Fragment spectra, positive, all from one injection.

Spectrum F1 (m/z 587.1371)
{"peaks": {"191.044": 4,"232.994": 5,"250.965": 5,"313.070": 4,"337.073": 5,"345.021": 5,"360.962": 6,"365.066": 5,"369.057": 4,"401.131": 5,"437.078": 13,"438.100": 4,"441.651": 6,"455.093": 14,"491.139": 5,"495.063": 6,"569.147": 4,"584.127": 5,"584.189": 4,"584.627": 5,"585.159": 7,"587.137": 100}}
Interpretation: Best ion formula, uncertain: C26H28NaO14+. Eluted at 2.3 min.

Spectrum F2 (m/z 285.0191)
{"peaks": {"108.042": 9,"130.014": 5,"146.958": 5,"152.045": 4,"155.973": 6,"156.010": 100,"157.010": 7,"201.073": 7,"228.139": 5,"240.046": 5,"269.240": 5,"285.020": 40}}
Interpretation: [M+H]+ of C10H9ClN4O2S; best candidate, uncertain: Sulfachloropyridazine, Nc1ccc(S(=O)(=O)Nc2ccc(Cl)nn2)cc1. Eluted at 2.3 min.
Candidates for C10H9ClN4O2S [M+H]+, with the chance of each: Sulfachloropyridazine, Nc1ccc(S(=O)(=O)Nc2ccc(Cl)nn2)cc1: 0.62; none of these: 0.38
Fragment ions: m/z 152.045 C6H6N3O2+ loss of C4H4ClNS; m/z 156.010 C6H6NO2S+ loss of C4H4ClN3; m/z 285.020 C10H10ClN4O2S+ precursor

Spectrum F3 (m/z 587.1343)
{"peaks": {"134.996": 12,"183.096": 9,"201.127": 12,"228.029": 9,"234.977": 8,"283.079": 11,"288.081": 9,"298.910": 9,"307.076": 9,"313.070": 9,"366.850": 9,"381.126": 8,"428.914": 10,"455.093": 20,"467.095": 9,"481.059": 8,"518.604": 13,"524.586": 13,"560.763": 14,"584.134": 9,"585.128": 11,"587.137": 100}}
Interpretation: Composition C26H28NaO14+; not identified further. A better scan would help confirm this. Eluted at 2.3 min.

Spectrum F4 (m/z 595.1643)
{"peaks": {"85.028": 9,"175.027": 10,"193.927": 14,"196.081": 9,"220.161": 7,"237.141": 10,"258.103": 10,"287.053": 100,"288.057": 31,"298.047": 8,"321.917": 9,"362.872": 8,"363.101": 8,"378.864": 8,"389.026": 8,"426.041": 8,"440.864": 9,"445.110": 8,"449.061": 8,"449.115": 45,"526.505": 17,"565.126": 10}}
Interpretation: Composition C27H31O15+; not identified further. Eluted at 2.4 min.

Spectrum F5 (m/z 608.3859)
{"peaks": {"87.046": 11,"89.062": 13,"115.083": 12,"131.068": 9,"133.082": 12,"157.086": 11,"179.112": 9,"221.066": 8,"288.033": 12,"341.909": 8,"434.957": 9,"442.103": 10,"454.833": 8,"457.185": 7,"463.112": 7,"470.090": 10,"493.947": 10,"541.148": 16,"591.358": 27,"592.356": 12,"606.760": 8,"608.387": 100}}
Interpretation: Best ion formula, uncertain: C26H58NO14+. Eluted at 2.6 min.

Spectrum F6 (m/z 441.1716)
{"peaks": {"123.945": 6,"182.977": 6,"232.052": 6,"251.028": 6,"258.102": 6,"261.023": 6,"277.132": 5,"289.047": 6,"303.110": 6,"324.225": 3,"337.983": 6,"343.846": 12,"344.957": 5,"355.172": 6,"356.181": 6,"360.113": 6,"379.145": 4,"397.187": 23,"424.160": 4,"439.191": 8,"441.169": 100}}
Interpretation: Best ion formula, uncertain: C19H30NaO10+. A better scan would help confirm this. Eluted at 2.6 min.

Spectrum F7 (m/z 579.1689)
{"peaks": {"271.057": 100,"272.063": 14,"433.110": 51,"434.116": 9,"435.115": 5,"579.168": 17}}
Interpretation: [M+H]+ of C27H30O14; a weak lead is Isorhoifolin, CC1OC(OCC2OC(Oc3cc(O)c4c(=O)cc(-c5ccc(O)cc5)oc4c3)C(O)C(O)C2O)C(O)C(O)C1O or something close to it. Eluted at 2.7 min.
Candidates for C27H30O14 [M+H]+, with the chance of each: Isorhoifolin, CC1OC(OCC2OC(Oc3cc(O)c4c(=O)cc(-c5ccc(O)cc5)oc4c3)C(O)C(O)C2O)C(O)C(O)C1O: 0.68; none of these: 0.32
Fragment ions: m/z 271.057 C15H11O5+; m/z 433.110 C21H21O10+ loss of C6H10O4; m/z 579.168 C27H31O14+ precursor

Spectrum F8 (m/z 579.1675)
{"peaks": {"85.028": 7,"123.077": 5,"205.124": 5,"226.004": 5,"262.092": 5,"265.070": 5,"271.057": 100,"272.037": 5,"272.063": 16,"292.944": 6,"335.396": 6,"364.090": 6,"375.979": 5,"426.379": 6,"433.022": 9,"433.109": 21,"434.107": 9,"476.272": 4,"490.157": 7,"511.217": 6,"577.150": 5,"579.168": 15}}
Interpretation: Ion C27H31O14+, likely [M+H]+ of C27H30O14; structure open. Eluted at 2.7 min.
Candidates for C27H30O14 [M+H]+, with the chance of each: Spherobioside, CC1OC(OCC2OC(Oc3cc(O)c4c(=O)c(-c5ccc(O)cc5)coc4c3)C(O)C(O)C2O)C(O)C(O)C1O: 0.05; CC1OC(OCC2OC(Oc3ccc(-c4coc5cc(O)cc(O)c5c4=O)cc3)C(O)C(O)C2O)C(O)C(O)C1O: 0.05; CC1OC(Oc2cc(O)c3c(=O)c(-c4ccc(OC5OC(CO)C(O)C(O)C5O)cc4)coc3c2)C(O)C(O)C1O (in silico): 0.03; none of these: 0.87
Fragment ions: m/z 85.028 C4H5O2+; m/z 265.070 C13H13O6+; m/z 271.057 C15H11O5+; m/z 433.109 C21H21O10+ loss of C6H10O4; m/z 579.168 C27H31O14+ precursor

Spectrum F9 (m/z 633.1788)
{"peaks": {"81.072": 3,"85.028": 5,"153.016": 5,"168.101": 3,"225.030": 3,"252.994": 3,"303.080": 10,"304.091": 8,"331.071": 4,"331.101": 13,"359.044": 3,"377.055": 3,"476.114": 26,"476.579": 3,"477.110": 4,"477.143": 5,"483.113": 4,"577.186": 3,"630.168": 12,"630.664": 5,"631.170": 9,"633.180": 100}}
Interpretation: Best ion formula, uncertain: C28H34NaO15+. Eluted at 2.8 min.
Candidates for C28H34O15 [M+Na]+, with the chance of each: Hesperidin, COc1ccc(C2CC(=O)c3c(O)cc(OC4OC(COC5OC(C)C(O)C(O)C5O)C(O)C(O)C4O)cc3O2)cc1O: 0.07; Clematin, COc1cc(C2CC(=O)c3c(O)cc(OC4OC(COC5OC(C)C(O)C(O)C5O)C(O)C(O)C4O)cc3O2)ccc1O: 0.05; COc1cc(C2=C(OC3OC(C)C(O)C(O)C3O)C=C3C(OC4OC(CO)C(O)C(O)C4O)=CC(O)=CC3O2)ccc1O: 0.03; none of these: 0.85
Fragment ions: m/z 85.028 C4H5O2+; m/z 153.016 C5H6NaO4+; m/z 633.180 C28H34NaO15+ precursor

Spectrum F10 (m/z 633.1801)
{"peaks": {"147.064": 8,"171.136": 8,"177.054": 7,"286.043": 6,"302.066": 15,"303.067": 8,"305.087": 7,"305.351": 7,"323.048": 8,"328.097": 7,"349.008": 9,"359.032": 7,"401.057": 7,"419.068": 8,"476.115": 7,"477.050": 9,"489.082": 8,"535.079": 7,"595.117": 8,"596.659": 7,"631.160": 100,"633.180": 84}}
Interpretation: Best ion formula, uncertain: C28H34NaO15+. A better scan would help confirm this. Eluted at 2.8 min.

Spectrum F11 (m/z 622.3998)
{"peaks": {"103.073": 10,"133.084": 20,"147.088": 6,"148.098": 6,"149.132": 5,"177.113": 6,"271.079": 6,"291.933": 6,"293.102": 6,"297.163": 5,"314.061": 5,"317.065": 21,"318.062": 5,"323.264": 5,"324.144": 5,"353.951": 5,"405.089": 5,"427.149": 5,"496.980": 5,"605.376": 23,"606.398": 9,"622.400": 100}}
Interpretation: Best ion formula, uncertain: C27H60NO14+. A better scan would help confirm this. Eluted at 2.9 min.

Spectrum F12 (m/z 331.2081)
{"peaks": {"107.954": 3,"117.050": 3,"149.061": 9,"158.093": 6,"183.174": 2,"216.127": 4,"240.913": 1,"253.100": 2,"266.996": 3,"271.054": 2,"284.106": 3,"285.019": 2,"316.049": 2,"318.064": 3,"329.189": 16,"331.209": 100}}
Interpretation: Composition C15H32NaO6+; not identified further. Another ion of the same compound would help confirm this. Eluted at 3.0 min.

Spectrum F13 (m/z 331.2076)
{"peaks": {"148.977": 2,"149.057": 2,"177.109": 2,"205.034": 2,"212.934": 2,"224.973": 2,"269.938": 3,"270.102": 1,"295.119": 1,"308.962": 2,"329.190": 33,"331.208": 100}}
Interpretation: Best ion formula, uncertain: C15H32NaO6+. Another ion of the same compound would help confirm this. Eluted at 3.0 min.

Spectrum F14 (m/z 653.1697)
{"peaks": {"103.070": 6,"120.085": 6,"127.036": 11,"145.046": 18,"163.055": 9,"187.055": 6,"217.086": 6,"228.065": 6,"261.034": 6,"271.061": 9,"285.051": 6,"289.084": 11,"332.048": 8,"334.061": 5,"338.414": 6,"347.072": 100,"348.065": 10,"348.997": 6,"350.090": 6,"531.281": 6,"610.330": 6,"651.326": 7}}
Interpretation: Ion C29H33O17+, likely [M+H]+ of C29H32O17; structure open. Eluted at 3.0 min.
Fragment ions: m/z 163.055 C13H7+; m/z 217.086 C13H13O3+; m/z 271.061 C15H11O5+; m/z 289.084 C19H13O3+

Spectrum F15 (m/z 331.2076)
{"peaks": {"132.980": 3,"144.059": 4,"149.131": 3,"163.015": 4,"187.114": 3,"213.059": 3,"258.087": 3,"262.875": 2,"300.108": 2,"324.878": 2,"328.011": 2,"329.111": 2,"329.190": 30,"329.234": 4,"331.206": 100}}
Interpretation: Best ion formula, uncertain: C15H32NaO6+. Another ion of the same compound would help confirm this. Eluted at 3.1 min.

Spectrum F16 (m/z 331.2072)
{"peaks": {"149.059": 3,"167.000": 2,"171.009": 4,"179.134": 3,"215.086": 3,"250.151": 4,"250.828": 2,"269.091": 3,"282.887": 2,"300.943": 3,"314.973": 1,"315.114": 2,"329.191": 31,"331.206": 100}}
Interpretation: Best ion formula, uncertain: C15H32NaO6+. Another ion of the same compound would help confirm this. Eluted at 3.1 min.

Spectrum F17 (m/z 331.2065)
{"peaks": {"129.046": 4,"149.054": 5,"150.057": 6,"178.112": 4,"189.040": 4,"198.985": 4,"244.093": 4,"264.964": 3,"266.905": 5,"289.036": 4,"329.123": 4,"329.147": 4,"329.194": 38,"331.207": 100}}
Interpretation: Best ion formula, uncertain: C15H32NaO6+. Another ion of the same compound would help confirm this. Eluted at 3.1 min.

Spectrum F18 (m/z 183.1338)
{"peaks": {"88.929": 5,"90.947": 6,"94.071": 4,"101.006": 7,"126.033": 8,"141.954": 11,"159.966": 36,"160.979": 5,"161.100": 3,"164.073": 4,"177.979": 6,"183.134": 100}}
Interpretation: Composition C9H20NaO2+; not identified further. Another ion of the same compound would help confirm this. Eluted at 3.3 min.

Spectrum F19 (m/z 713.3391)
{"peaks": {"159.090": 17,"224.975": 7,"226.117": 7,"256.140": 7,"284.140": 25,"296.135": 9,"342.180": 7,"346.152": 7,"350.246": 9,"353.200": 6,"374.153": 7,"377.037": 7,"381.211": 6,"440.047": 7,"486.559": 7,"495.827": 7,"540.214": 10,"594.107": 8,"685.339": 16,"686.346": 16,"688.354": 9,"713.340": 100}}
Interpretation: Ion C37H45N8O7+, likely [M+H]+ of C37H44N8O7; structure open. Likely class: Carboxylic acids and derivatives. A better scan would help confirm this. Eluted at 3.9 min.
Candidates for C37H44N8O7 [M+H]+, with the chance of each: CC1NC(=O)CNC(=O)CNC(=O)C(Cc2ccccc2)NC(=O)C(Cc2c[nH]c3ccccc23)NC(=O)C2CCCN2C(=O)C2CCCN2C1=O (in silico): 0.19; none of these: 0.81
Fragment ions: m/z 159.090 C10H11N2+; m/z 226.117 C10H16N3O3+; m/z 296.135 C12H18N5O4+; m/z 342.180 C19H24N3O3+; m/z 350.246 C24H32NO+; m/z 685.339 C36H45N8O6+ loss of CO; m/z 713.340 C37H45N8O7+ precursor

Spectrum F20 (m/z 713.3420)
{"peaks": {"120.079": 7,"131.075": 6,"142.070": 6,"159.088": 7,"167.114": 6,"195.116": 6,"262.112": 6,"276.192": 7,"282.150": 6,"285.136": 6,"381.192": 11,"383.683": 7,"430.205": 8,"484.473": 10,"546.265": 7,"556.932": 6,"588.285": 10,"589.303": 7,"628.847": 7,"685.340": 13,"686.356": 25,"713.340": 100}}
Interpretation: Ion C37H45N8O7+, likely [M+H]+ of C37H44N8O7; structure open. Likely class: Carboxylic acids and derivatives. A better scan would help confirm this. Eluted at 3.9 min.
Candidates for C37H44N8O7 [M+H]+, with the chance of each: CC1NC(=O)CNC(=O)CNC(=O)C(Cc2ccccc2)NC(=O)C(Cc2c[nH]c3ccccc23)NC(=O)C2CCCN2C(=O)C2CCCN2C1=O (in silico): 0.19; none of these: 0.81
Fragment ions: m/z 120.079 C8H10N+; m/z 167.114 C4H15N4O3+; m/z 195.116 C15H15+; m/z 262.112 C8H16N5O5+; m/z 285.136 C20H17N2+; m/z 588.285 C31H38N7O5+ loss of C6H7NO2; m/z 685.340 C36H45N8O6+ loss of CO; m/z 713.340 C37H45N8O7+ precursor

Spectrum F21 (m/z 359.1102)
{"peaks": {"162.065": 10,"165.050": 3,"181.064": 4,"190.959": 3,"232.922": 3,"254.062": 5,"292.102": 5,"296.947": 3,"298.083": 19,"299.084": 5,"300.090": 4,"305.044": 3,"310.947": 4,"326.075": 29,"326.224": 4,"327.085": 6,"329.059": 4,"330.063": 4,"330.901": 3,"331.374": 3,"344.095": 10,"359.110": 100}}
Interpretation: Best ion formula, uncertain: C19H19O7+. Eluted at 4.0 min.

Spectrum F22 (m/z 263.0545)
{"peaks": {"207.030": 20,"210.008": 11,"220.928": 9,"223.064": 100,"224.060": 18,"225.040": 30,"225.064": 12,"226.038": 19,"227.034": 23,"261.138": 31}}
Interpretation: Likely siloxane background ion. Eluted at 4.8 min.

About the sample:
Source: Citrus sinensis
Mass spectrometer: maXis 4G
Run details: extract: ethanol (100%); material: leaf
Project: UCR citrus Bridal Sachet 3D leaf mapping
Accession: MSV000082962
